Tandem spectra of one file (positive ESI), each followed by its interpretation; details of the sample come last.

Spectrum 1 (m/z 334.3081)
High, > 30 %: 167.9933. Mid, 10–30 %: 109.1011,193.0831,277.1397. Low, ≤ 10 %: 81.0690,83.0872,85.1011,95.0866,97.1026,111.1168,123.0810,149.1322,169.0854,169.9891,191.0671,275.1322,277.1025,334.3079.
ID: Composition C20H41NNaO+; not identified further. This ion alone may not settle the call. Much of the strong signal is not assigned to this ion. Retention 9.7 min.

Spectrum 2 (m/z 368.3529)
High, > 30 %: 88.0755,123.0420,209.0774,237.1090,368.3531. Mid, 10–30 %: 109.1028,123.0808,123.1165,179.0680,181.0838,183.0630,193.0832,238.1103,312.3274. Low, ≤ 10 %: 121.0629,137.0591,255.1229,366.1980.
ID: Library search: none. No formula scored well. Small ions: 123.1165 C9H15+, 88.0755 C4H10NO+. Retention 9.9 min.

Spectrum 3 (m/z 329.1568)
High, > 30 %: 121.0627 [C6H10NaO+],123.0813,326.3391,327.3456. Mid, 10–30 %: 109.0625 [C5H10NaO+],121.0995,123.0415,125.0209 [C4H6NaO3+],137.0574,139.0734 [C6H12NaO2+],169.0867 [C9H13O3+],181.0837,183.0618 [C7H12NaO4+],195.0984 [C9H16NaO3+],197.0745. Low, ≤ 10 %: 111.0441 [C6H7O2+],137.0976,165.0532.
ID: Best ion formula, uncertain: C14H26NaO7+. This ion alone may not settle the call. Estimated probability 0.59. Retention 9.9 min.

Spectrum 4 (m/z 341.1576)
High, > 30 %: 183.0620 [C7H12NaO4+],209.0792,284.2955. Mid, 10–30 %: 88.0760,95.0495 [C6H7O+],95.0863 [C7H11+],97.0662,109.1012 [C8H13+],111.0791,123.0418,123.0806,123.1173 [C9H15+],135.0793,137.0982,181.0839,193.0845,339.3447,341.1564 [precursor].
ID: Best ion formula, uncertain: C15H26NaO7+. This ion alone may not settle the call. Estimated probability 0.60. Retention 9.9 min.

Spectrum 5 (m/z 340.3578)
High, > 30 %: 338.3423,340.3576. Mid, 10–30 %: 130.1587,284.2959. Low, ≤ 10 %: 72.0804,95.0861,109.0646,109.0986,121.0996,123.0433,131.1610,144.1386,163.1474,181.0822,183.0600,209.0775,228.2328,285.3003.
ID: Ion C22H46NO+, likely [M+H]+ of C22H45NO; structure open. Retention 10.0 min.

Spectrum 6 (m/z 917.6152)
High, > 30 %: 259.1691 [C17H23O2+],415.1745 [C23H27O7+],471.2375 [C27H35O7+],472.2402,527.3002 [C31H43O7+]. Mid, 10–30 %: 123.0404,209.0791,237.1068,251.1248,260.1737,416.1790,528.3077 [C31H44O7+•],563.2256 [C32H35O9+],581.2401,619.2939,637.3017 [C36H45O10+],675.3538 [C40H51O9+],693.3640 [C40H53O10+].
ID: Likely CC(C)(C)c1cc(CCC(=O)OCC(CO)(COC(=O)CCc2cc(C(C)(C)C)c(O)c(C(C)(C)C)c2)COC(=O)CCc2cc(C(C)(C)C)c(O)c(C(C)(C)C)c2)cc(C(C)(C)C)c1O (C56H84O10, [M+H]+). Estimated probability 0.70. Retention 10.1 min.
Ranked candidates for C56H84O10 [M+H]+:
  CC(C)(C)c1cc(CCC(=O)OCC(CO)(COC(=O)CCc2cc(C(C)(C)C)c(O)c(C(C)(C)C)c2)COC(=O)CCc2cc(C(C)(C)C)c(O)c(C(C)(C)C)c2)cc(C(C)(C)C)c1O: 70%
  something else: 30%

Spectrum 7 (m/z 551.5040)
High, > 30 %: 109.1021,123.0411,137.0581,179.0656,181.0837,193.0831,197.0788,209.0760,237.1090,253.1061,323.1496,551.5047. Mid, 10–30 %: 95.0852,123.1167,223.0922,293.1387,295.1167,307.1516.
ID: Best ion formula, uncertain: C35H67O4+. The call may need more than this one scan. Much of the strong signal is not assigned to this ion. Retention 10.1 min.

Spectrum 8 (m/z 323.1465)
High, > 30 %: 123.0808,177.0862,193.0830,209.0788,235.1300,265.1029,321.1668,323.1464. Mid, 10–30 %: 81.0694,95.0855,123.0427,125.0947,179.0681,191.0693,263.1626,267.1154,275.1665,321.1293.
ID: Best ion formula, uncertain: C15H24NaO6+. A better scan would help confirm this. Retention 10.1 min.

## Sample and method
Source given for the study: food metagenome
Mass spectrometer: maXis
Run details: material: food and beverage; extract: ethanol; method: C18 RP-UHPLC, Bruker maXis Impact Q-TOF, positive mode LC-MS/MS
Study: Global Foodomics dataset 3500
